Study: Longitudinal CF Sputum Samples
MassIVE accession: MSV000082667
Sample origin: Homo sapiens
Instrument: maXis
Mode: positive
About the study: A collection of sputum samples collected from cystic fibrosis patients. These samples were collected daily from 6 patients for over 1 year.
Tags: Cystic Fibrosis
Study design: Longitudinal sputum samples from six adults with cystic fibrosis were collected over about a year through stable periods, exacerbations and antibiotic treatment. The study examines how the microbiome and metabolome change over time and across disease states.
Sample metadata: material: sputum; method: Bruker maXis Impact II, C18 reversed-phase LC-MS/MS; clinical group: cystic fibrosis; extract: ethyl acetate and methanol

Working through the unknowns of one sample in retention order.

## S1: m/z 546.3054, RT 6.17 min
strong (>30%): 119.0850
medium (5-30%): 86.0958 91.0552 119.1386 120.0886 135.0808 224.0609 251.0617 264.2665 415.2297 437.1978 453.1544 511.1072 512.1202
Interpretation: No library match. No confident formula. By mass alone: 119.0850 C9H11+, 86.0958 C5H12N+.

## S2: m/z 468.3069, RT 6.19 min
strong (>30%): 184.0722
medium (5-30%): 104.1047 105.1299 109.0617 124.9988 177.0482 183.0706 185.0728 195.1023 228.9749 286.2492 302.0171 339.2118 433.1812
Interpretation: Composition C22H47NO7P+; not identified further. Likely class: Glycerophospholipids. This scan alone may not settle the call.
Annotated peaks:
- 124.9988 = C2H6O4P+
- 184.0722 = C5H15NO4P+

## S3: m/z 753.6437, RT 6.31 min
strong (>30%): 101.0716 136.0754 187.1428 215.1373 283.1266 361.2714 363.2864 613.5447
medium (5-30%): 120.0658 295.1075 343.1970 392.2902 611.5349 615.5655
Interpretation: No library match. No confident formula. By mass alone: 136.0754 C8H10NO+, 120.0658 C4H10NO3+.
